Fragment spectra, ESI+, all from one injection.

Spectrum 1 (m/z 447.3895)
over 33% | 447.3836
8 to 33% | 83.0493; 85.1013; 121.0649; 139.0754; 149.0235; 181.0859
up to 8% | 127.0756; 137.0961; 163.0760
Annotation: Small ions: 137.0961 C9H13O+, 127.0756 C7H11O2+, 121.0649 C8H9O+, 85.1013 C6H13+, 83.0493 C5H7O+. Retention 613 s.

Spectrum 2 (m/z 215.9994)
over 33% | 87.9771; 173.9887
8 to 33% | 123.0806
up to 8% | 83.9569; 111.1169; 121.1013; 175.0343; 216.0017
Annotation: Mass differences fit C2H2O to 173.9887. Retention 606 s.

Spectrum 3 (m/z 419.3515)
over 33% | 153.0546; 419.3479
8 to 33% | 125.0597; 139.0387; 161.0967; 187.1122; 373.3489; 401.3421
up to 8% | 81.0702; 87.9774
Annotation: Small ions: 153.0546 C8H9O3+, 139.0387 C7H7O3+, 125.0597 C7H9O2+, 81.0702 C6H9+. Retention 610 s.

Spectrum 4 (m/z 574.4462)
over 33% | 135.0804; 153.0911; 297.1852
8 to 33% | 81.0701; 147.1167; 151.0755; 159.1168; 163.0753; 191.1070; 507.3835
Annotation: Ranked ion formulas (unconfirmed): C35H60NO5+ 0.67. Top candidate: [M+NH4]+ of C35H56O5. Assuming C35H60NO5+: fragments: 507.3835 C34H51O3+, 297.1852 C20H25O2+, 191.1070 C12H15O2+, 163.0753 C10H11O2+, 159.1168 C12H15+, 153.0911 C9H13O2+, 151.0755 C9H11O2+, 147.1167 C11H15+, 135.0804 C9H11O+, 81.0701 C6H9+. Retention 613 s.

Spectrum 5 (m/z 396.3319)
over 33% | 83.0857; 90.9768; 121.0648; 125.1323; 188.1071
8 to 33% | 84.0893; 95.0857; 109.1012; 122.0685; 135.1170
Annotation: Small ions: 135.1170 C10H15+, 125.1323 C9H17+, 121.0648 C8H9O+, 109.1012 C8H13+, 95.0857 C7H11+, 83.0857 C6H11+. Retention 609 s.

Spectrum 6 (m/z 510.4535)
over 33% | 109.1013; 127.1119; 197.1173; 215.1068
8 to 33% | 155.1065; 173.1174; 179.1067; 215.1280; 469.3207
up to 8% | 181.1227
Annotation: Ranked ion formulas (unconfirmed): C31H60NO4+ 0.62. Assuming C31H60NO4+: assigned ions: 215.1280 C11H19O4+, 197.1173 C11H17O3+, 181.1227 C11H17O2+, 179.1067 C11H15O2+, 173.1174 C9H17O3+, 155.1065 C9H15O2+, 127.1119 C8H15O+, 109.1013 C8H13+. Retention 614 s.

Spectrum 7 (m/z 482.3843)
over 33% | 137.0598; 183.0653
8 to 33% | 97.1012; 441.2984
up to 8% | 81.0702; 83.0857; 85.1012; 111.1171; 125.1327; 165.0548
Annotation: Small ions: 111.1171 C8H15+, 97.1012 C7H13+, 83.0857 C6H11+. Retention 586 s.

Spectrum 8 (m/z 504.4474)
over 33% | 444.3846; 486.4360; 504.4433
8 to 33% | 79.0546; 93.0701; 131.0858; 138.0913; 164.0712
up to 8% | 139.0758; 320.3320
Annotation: Mass differences fit H2O to 486.4360. Small ions: 139.0758 C8H11O2+, 138.0913 C8H12NO+, 131.0858 C10H11+, 93.0701 C7H9+, 79.0546 C6H7+. Retention 586 s.

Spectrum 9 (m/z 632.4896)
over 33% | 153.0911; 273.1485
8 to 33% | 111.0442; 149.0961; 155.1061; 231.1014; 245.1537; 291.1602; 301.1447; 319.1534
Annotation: Tentative composition C38H66NO6+. Retention 604 s.
Assigned peaks: 111.0442 C6H7O2+; 149.0961 C10H13O+; 153.0911 C9H13O2+; 155.1061 C9H15O2+; 231.1014 C14H15O3+; 245.1537 C16H21O2+; 273.1485 C17H21O3+; 291.1602 C17H23O4+; 301.1447 C18H21O4+; 319.1534 C18H23O5+

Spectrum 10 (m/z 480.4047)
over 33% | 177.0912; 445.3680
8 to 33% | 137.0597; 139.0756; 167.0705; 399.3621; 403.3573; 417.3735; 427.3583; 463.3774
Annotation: Ion formula C29H54NO4+; adduct and structure open. A better scan would help confirm this. Retention 593 s.
Assigned peaks: 137.0597 C8H9O2+; 139.0756 C8H11O2+; 167.0705 C9H11O3+; 177.0912 C11H13O2+; 399.3621 C28H47O+ (CH7NO3 lost); 403.3573 C27H47O2+ (C2H7NO2 lost); 417.3735 C28H49O2+ (CH5NO2 lost); 427.3583 C29H47O2+ (2 H2O + NH3 lost); 445.3680 C29H49O3+ (H2O + NH3 lost); 463.3774 C29H51O4+ (NH3 lost)

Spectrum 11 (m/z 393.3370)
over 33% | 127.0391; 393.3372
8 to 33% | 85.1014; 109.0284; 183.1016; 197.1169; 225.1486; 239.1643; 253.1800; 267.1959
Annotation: Small ions: 127.0391 C6H7O3+, 109.0284 C6H5O2+, 85.1014 C6H13+. Retention 588 s.

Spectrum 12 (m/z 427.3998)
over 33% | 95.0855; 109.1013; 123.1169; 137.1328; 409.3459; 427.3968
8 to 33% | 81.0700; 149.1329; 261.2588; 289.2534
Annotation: Small ions: 149.1329 C11H17+, 137.1328 C10H17+, 123.1169 C9H15+, 109.1013 C8H13+, 95.0855 C7H11+, 81.0700 C6H9+. Retention 575 s.

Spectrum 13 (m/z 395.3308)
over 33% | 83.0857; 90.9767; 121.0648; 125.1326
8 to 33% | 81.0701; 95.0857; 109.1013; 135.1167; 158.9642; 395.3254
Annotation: Tentative composition C28H43O+. Another ion of the same compound would help confirm this. Retention 605 s.
Assigned peaks: 81.0701 C6H9+; 83.0857 C6H11+; 95.0857 C7H11+; 109.1013 C8H13+; 121.0648 C8H9O+; 125.1326 C9H17+; 135.1167 C10H15+

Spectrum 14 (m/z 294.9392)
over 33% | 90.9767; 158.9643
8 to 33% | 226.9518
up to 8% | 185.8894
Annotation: Likely inorganic or metal-containing ion. Retention 599 s.

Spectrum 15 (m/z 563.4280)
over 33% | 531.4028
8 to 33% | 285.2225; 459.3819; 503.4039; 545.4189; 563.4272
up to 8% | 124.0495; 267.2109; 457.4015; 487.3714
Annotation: Tentative composition C32H60NaO6+. Retention 573 s.
Assigned peaks: 267.2109 C20H27+; 285.2225 C20H29O+; 457.4015 C29H54NaO2+; 459.3819 C28H52NaO3+; 531.4028 C31H56NaO5+ (CH4O lost); 545.4189 C32H58NaO5+ (H2O lost); 563.4272 precursor

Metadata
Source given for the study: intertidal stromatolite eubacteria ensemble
Mass spectrometer: Q Exactive
Preparation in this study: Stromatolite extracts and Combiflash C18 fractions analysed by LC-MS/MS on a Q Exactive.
Setting: intertidal pool
Project: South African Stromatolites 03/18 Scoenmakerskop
